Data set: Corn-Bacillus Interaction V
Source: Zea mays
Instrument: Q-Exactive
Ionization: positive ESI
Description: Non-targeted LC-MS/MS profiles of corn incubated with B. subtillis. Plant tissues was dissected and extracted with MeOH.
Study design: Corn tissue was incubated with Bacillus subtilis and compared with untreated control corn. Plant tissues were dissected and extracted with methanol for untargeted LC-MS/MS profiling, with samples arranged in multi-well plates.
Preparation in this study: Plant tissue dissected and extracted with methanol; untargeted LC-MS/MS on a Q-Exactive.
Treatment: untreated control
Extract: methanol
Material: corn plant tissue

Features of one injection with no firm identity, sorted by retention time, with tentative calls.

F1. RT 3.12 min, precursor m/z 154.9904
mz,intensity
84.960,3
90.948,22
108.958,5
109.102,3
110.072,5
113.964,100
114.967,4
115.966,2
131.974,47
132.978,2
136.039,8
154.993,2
Likely inorganic or metal-containing ion. Estimated probability 0.80.

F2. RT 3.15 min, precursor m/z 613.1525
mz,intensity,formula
85.029,15,C4H5O2+
287.054,52,
299.060,9,
300.063,6,
301.065,8,
335.053,19,
336.066,10,
341.096,6,
342.100,4,
347.053,49,
348.063,10,
363.049,14,
364.061,8,
365.063,23,C18H14NaO7+
393.062,5,
395.073,15,C19H16NaO8+
396.086,10,
397.090,8,
398.093,7,
415.100,8,
416.095,12,
434.113,9,
449.084,23,C22H18NaO9+ loss of C6H12O5
450.097,6,
467.095,74,C22H20NaO10+ loss of C6H10O4
468.100,23,
511.130,10,
613.153,100,precursor
Ion C28H30NaO14+, likely [M+Na]+ of C28H30O14; structure open. Estimated probability 0.85.

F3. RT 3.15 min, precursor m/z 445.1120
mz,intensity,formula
301.071,12,C16H13O6+ loss of C6H8O4
313.070,100,C17H13O6+ loss of C5H8O4
314.074,23,
325.039,23,
325.075,11,
327.092,11,
329.066,12,C17H13O7+ loss of C5H8O3
337.071,13,C19H13O6+ loss of C3H8O4
339.052,7,
339.092,27,
343.081,23,C18H15O7+ loss of C4H6O3
344.091,7,
353.070,8,
353.109,17,
357.061,27,C18H13O8+ loss of C4H8O2
363.093,6,
367.083,16,C20H15O7+ loss of C2H6O3
381.097,34,C21H17O7+ loss of CH2O2 + H2O
382.103,10,
383.083,8,
395.076,20,C21H15O8+ loss of CH6O2
396.088,6,
399.115,6,
409.092,49,C22H17O8+ loss of 2 H2O
410.094,14,
411.114,7,
427.102,45,C22H19O9+ loss of H2O
428.106,10,
Ion C22H21O10+, likely [M+H]+ of C22H20O10; structure open. Likely class: Flavonoids. Estimated probability 0.74.

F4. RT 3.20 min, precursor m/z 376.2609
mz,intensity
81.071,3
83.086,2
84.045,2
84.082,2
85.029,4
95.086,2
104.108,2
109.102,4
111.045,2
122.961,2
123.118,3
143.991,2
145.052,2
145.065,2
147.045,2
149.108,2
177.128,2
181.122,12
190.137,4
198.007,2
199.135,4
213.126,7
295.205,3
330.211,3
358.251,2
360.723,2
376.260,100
Candidate ion formulas, none certain: C19H39NO4P+ 0.44. Neutral losses: H2O to 358.251. Small ions: 123.118 C9H15+, 111.045 C6H7O2+, 109.102 C8H13+, 104.108 C5H14NO+, 95.086 C7H11+, 85.029 C4H5O2+, 84.082 C5H10N+, 84.045 C4H6NO+, 83.086 C6H11+, 81.071 C6H9+. Possible markers: 104.108 (choline), 84.045 (glutamate or glutamine fragment).

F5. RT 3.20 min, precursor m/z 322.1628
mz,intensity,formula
79.055,1,
81.071,1,
84.045,3,C4H6NO+
86.097,2,C5H12N+
93.071,1,
105.070,1,
120.082,3,
128.108,2,
130.051,1,
138.056,2,
140.072,4,
157.015,6,
166.052,1,
166.089,4,
230.120,1,
258.113,8,
259.118,2,
276.124,1,
277.099,1,
278.215,2,
287.060,6,
291.200,1,
304.151,44,C15H23NNaO4+ loss of H2O
304.202,7,
305.160,8,C15H24NNaO4+•
306.065,1,
306.167,14,
322.162,100,precursor
Tentative composition C15H25NNaO5+. Estimated probability 0.51.

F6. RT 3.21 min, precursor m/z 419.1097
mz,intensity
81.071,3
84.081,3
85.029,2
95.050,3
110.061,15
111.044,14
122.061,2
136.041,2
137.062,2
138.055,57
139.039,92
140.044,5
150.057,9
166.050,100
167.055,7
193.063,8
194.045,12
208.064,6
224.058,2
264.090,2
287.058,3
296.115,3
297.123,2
Tentative composition C24H19O7+. Possibly formed in the source. Much of the strong signal is not assigned to this ion.

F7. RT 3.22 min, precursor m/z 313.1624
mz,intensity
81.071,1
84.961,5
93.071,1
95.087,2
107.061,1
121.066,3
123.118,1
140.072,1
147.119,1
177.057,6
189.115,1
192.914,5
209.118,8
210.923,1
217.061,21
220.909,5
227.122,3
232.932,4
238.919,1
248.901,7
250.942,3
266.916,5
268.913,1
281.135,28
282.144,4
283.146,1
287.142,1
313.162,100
Ion C14H26NaO6+, likely [M+Na]+ of C14H26O6; structure open.

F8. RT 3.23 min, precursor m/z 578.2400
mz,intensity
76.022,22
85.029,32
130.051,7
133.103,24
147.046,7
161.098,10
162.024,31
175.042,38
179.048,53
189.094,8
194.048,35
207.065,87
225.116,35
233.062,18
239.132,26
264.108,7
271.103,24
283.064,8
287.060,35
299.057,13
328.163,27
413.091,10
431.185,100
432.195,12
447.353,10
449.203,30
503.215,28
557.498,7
Small ions: 85.029 C4H5O2+.

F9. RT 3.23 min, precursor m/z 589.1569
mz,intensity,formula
85.029,21,C4H5O2+
283.061,13,C16H11O5+
301.070,21,C16H13O6+
311.054,19,C17H11O6+
313.070,96,C17H13O6+
314.073,16,
325.071,10,C18H13O6+
327.055,11,C10H15O12+
327.093,6,C11H19O11+
337.076,7,C12H17O11+
341.067,19,C18H13O7+
343.082,15,C18H15O7+
351.093,6,C13H19O11+
353.070,5,C12H17O12+
353.107,5,C13H21O11+
355.087,5,C12H19O12+
369.104,7,C13H21O12+
379.088,5,C14H19O12+
381.099,10,C21H17O7+
383.077,9,C20H15O8+
407.084,7,C15H19O13+ loss of C13H10O
409.092,27,C22H17O8+ loss of C6H12O6
425.087,100,C22H17O9+ loss of C6H12O5
426.091,34,
427.102,35,C22H19O9+ loss of C6H10O5
443.098,67,C22H19O10+ loss of C6H10O4
444.101,15,
445.112,26,C22H21O10+ loss of C6H8O4
Tentative composition C28H29O14+. Estimated probability 0.81.

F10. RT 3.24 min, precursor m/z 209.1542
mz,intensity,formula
84.960,21,
93.071,3,
95.049,4,C6H7O+ loss of C7H14O
95.086,5,C7H11+ loss of C6H10O2
102.970,3,
105.070,4,
107.086,5,C8H11+ loss of C5H10O2
109.065,100,C7H9O+ loss of C6H12O
109.101,15,C8H13+ loss of C5H8O2
110.068,8,
121.101,4,C9H13+ loss of C4H8O2
123.080,11,C8H11O+ loss of C5H10O
131.086,7,C10H11+ loss of C3H10O2
133.101,4,
135.081,33,C9H11O+ loss of C4H10O
136.084,4,
143.997,6,
145.001,3,
149.060,4,
149.098,3,
153.093,4,
167.053,4,
168.057,4,
173.133,10,C13H17+ loss of 2 H2O
191.143,28,C13H19O+ loss of H2O
192.105,6,
192.147,5,
209.157,9,
Ion C13H21O2+, likely [M+H]+ of C13H20O2; structure open. Estimated probability 0.84.

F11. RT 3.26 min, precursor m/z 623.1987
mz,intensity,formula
85.029,17,C4H5O2+
301.070,13,C16H13O6+
313.070,70,C17H13O6+
314.073,15,
325.071,10,C18H13O6+
329.065,66,C17H13O7+
330.069,15,
339.086,9,C19H15O6+
341.066,13,C18H13O7+
343.081,21,C18H15O7+
353.065,10,C19H13O7+
353.103,35,C20H17O6+
354.106,8,
367.044,8,
367.082,7,C20H15O7+
381.097,56,C21H17O7+
382.100,14,
409.092,100,
410.095,27,
423.108,13,
427.103,62,C22H19O9+ loss of C7H16O6
428.106,17,
441.118,21,C23H21O9+ loss of C6H14O6
442.122,6,
445.113,32,C22H21O10+ loss of C7H14O5
446.117,9,
459.129,10,C23H23O10+ loss of C6H12O5
477.139,8,C23H25O11+ loss of C6H10O4
Ion C29H35O15+, likely [M+H]+ of C29H34O15; structure open. Estimated probability 0.93.

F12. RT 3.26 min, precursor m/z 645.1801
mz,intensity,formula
85.029,7,C4H5O2+
287.055,34,C15H11O6+
299.058,3,C7H16NaO11+
313.074,3,C8H18NaO11+
322.049,3,
323.057,3,
335.053,18,
336.061,6,
347.053,17,
363.049,21,C18H12NaO7+
364.057,3,
365.062,12,C18H14NaO7+
375.051,2,
377.069,2,
393.065,8,
395.076,16,
396.078,2,
431.077,2,
449.085,25,C22H18NaO9+ loss of C7H16O6
450.095,8,C22H19NaO9+•
467.032,4,
467.095,65,C22H20NaO10+ loss of C7H14O5
468.097,16,
499.131,7,
511.124,3,
613.152,34,C28H30NaO14+ loss of CH4O
614.158,13,
645.180,100,precursor
Tentative composition C29H34NaO15+. Estimated probability 0.51.

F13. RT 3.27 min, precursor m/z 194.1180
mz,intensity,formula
95.049,7,C6H7O+ loss of C5H9NO
107.049,5,C7H7O+ loss of C4H9NO
110.060,12,C6H8NO+ loss of C5H8O
113.964,15,
122.060,9,C7H8NO+ loss of C4H8O
123.044,5,C7H7O2+ loss of C4H9N
131.974,8,
135.044,52,C8H7O2+ loss of C3H9N
136.047,5,
137.047,3,
138.055,2,
139.063,5,
140.071,10,C7H10NO2+ loss of C4H6
149.047,4,
150.055,74,C8H8NO2+ loss of C3H8
153.091,6,C9H13O2+ loss of C2H3N
166.050,15,
178.050,100,
194.118,98,precursor
Ion C11H16NO2+, likely [M+H]+ of C11H15NO2; structure open. Estimated probability 0.71.

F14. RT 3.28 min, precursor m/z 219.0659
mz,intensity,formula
90.977,13,
172.953,4,
176.047,13,C10H8O3+•
178.050,2,
191.070,93,C11H11O3+ loss of CO
192.074,13,
219.066,100,precursor
Ion C12H11O4+, likely [M+H]+ of C12H10O4; structure open. This scan alone may not settle the call. Estimated probability 0.87.
Ranked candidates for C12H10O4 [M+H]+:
- 4-hydroxy-7-methoxy-3-methylnaphthalene-1,2-dione, COc1ccc2c(c1)C(=O)C(=O)C(C)=C2O 0.07
- 5-hydroxy-2-methoxy-7-methylnaphthalene-1,4-dione, COC1=CC(=O)c2c(O)cc(C)cc2C1=O 0.04
- 8-Hydroxy-2-methoxy-6-methyl-1,4-naphthoquinone, COC1=CC(=O)c2cc(C)cc(O)c2C1=O 0.04
- not listed 0.85

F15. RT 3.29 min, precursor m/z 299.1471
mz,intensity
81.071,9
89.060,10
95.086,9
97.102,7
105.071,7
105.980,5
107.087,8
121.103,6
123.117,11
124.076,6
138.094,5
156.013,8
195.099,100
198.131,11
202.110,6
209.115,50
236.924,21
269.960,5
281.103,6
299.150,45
Small ions: 124.076 C7H10NO+, 123.117 C9H15+, 97.102 C7H13+, 95.086 C7H11+, 89.060 C4H9O2+, 81.071 C6H9+.

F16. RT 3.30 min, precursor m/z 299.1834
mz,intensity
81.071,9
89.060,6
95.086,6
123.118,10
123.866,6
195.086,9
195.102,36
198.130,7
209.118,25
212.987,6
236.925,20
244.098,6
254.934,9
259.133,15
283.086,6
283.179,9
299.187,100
Small ions: 95.086 C7H11+, 89.060 C4H9O2+, 81.071 C6H9+. Possible markers: 89.060 (polyethylene glycol unit).

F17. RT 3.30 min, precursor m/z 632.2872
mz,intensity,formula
76.022,12,C2H6NS+
81.070,10,C6H9+
125.098,7,
130.051,8,
144.012,9,C5H6NO2S+
145.063,8,
162.022,25,C5H8NO3S+
177.036,7,
179.049,21,
194.102,7,C7H16NO5+
231.047,12,
233.060,15,
266.120,9,C14H20NO2S+
289.180,10,C18H25O3+
307.195,7,C15H31O4S+
308.096,7,
311.142,8,
321.151,13,C18H25O3S+
346.185,15,
357.150,17,
364.194,32,
365.196,8,
382.205,11,
449.219,8,
467.221,28,
468.225,9,
485.232,100,C23H37N2O7S+ loss of C5H9NO4
486.234,32,
Ion C28H46N3O11S+, likely [M+H]+ of C28H45N3O11S; structure open. Likely class: Carboxylic acids and derivatives. This scan alone may not settle the call. Estimated probability 0.79.

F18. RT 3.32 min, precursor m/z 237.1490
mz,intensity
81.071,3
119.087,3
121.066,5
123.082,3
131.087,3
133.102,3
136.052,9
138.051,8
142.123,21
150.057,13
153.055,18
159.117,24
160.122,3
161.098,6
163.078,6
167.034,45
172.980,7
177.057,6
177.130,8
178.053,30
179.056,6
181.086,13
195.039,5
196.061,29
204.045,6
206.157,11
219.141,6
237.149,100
Composition C14H21O3+; not identified further. This scan alone may not settle the call.

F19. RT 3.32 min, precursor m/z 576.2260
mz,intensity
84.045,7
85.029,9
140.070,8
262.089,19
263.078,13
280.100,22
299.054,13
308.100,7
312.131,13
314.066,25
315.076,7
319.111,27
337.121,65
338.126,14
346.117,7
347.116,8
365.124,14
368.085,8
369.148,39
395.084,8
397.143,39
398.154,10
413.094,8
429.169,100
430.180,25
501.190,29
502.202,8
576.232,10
Small ions: 85.029 C4H5O2+, 84.045 C4H6NO+.
